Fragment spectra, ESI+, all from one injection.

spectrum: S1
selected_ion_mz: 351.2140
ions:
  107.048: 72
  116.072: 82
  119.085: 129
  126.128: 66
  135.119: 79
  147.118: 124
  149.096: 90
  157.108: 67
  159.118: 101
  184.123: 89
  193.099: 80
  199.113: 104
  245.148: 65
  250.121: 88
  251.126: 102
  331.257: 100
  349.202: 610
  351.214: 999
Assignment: By mass alone: 157.108 C6H13N4O+, 149.096 C10H13O+, 126.128 C8H16N+. RT 4.7 min.

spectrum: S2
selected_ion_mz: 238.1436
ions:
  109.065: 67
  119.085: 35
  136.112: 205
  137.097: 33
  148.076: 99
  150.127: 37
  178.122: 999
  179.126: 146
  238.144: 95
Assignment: C13H20NO3+; most likely C13H19NO3 as [M+H]+. No structure assigned. RT 4.7 min.
Assigned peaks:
m/z 109.065 C7H9O+
m/z 136.112 C9H14N+
m/z 148.076 C9H10NO+
m/z 178.122 C11H16NO+
m/z 238.144 precursor

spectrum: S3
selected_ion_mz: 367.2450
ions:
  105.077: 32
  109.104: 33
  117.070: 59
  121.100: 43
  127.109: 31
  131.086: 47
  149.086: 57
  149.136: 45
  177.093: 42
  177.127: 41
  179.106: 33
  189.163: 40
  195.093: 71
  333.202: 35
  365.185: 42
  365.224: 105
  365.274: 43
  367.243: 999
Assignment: By mass alone: 131.086 C10H11+, 117.070 C9H9+. RT 4.9 min.

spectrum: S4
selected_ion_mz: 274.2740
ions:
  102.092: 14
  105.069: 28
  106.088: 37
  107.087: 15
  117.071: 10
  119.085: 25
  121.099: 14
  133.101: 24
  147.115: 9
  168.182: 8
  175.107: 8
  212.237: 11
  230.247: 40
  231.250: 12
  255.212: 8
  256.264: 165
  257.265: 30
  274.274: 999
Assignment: C16H36NO2+; most likely C16H35NO2 as [M+H]+. No structure assigned. RT 4.9 min.
Candidates, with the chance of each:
Palmitic acid, CCCCCCCCCCCCCCCC(=O)O as [M+NH4]+ 0.08
Lauryldiethanolamine, CCCCCCCCCCCCN(CCO)CCO as [M+H]+ 0.05
something else 0.87
Assigned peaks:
m/z 212.237 C14H30N+
m/z 230.247 C14H32NO+
m/z 256.264 C16H34NO+
m/z 274.274 precursor

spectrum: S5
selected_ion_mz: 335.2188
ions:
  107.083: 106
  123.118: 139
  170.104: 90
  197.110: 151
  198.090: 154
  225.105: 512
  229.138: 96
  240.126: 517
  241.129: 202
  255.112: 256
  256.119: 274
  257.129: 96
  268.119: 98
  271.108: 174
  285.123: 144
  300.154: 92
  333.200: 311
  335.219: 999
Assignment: Best ion formula, uncertain: C18H32NaO4+. This spectrum alone may not be enough to confirm it. Much of the strong signal is not assigned to this ion. RT 5.0 min.

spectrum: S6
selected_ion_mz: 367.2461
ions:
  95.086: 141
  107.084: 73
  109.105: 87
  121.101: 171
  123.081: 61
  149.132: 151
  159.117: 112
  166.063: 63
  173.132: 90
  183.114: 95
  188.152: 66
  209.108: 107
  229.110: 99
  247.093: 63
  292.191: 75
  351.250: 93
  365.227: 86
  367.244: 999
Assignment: By mass alone: 173.132 C13H17+, 159.117 C12H15+, 149.132 C11H17+, 123.081 C8H11O+, 121.101 C9H13+, 95.086 C7H11+. RT 5.0 min.

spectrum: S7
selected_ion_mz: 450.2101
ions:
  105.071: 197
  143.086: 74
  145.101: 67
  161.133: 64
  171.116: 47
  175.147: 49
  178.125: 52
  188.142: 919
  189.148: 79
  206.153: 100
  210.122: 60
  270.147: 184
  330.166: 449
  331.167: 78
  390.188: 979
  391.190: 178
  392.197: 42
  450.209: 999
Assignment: Mass differences fit C2H4O2 to 390.188, C6H12O6 to 270.147. By mass alone: 161.133 C12H17+, 145.101 C11H13+, 143.086 C11H11+. RT 5.0 min.

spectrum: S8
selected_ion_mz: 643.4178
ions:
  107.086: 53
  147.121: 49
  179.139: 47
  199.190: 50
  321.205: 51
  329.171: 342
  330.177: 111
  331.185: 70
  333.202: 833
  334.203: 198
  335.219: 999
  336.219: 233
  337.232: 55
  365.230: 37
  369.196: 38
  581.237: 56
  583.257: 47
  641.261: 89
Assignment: Best ion formula, uncertain: C36H60NaO8+. RT 5.2 min.
Assigned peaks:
m/z 107.086 C8H11+
m/z 321.205 C19H29O4+
m/z 329.171 C18H26NaO4+
m/z 333.202 C18H30NaO4+
m/z 335.219 C18H32NaO4+

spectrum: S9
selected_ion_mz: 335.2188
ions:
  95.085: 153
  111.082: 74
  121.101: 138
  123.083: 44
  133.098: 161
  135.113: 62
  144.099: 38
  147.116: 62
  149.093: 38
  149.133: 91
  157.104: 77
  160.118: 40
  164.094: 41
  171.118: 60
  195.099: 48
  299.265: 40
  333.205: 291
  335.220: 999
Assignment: C18H32NaO4+; most likely C18H32O4 as [M+Na]+. No structure assigned. RT 5.2 min.

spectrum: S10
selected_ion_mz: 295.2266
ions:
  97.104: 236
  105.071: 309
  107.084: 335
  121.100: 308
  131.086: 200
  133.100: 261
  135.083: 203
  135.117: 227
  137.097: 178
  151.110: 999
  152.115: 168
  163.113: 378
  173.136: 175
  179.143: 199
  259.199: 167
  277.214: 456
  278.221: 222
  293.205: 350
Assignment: Composition C18H31O3+; not identified further. Much of the strong signal is not assigned to this ion. RT 5.2 min.

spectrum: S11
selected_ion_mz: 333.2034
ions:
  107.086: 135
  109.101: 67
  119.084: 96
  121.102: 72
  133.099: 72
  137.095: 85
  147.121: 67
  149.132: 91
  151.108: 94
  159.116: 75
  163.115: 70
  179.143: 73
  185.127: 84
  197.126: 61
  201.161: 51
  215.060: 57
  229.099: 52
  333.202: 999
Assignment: Best ion formula, uncertain: C18H30NaO4+. RT 5.2 min.
Assigned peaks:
m/z 107.086 C8H11+
m/z 109.101 C8H13+
m/z 121.102 C9H13+
m/z 137.095 C9H13O+
m/z 149.132 C11H17+
m/z 151.108 C8H16NaO+
m/z 159.116 C12H15+
m/z 179.143 C12H19O+
m/z 333.202 precursor

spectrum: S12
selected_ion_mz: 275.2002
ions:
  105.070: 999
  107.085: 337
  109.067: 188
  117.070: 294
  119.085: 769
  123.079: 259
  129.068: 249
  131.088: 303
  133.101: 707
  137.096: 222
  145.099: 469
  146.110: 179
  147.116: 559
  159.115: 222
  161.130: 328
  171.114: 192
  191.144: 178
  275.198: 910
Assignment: Candidate ion formulas, none certain: C18H27O2+ 0.58. If C18H27O2+: assigned ions: 191.144 C13H19O+, 147.116 C11H15+, 137.096 C9H13O+, 119.085 C9H11+, 117.070 C9H9+, 107.085 C8H11+, 105.070 C8H9+. RT 5.2 min.

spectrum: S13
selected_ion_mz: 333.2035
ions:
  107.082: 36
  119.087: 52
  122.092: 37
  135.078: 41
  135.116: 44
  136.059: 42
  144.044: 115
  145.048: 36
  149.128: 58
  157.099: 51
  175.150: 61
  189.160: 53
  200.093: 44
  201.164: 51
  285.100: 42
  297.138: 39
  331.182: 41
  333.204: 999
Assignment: Best ion formula, uncertain: C18H30NaO4+. A better scan would help confirm this. RT 5.2 min.

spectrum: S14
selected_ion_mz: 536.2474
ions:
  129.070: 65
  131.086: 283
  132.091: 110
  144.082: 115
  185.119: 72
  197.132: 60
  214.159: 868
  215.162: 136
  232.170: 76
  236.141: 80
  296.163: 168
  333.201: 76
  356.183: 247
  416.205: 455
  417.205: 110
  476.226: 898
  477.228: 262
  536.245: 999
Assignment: Mass differences fit C2H4O2 to 476.226, C6H12O6 to 356.183. By mass alone: 131.086 C10H11+, 129.070 C10H9+. RT 5.3 min.

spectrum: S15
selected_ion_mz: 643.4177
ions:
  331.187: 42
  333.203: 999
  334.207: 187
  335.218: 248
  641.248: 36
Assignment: Best ion formula, uncertain: C36H60NaO8+. A better scan would help confirm this. RT 5.3 min.
Assigned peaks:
m/z 331.187 C18H28NaO4+
m/z 333.203 C18H30NaO4+
m/z 335.218 C18H32NaO4+

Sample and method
Species: Atta texana
Instrument: maXis
Run details: setting: fungus garden layer A; extract: dichloromethane-methanol (2:1); material: fungus garden; method: C18 reversed phase LC, maXis Q-TOF, ESI positive
Study: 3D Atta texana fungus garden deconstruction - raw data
Keywords: Atta texana, Fungus-growing Atta texana
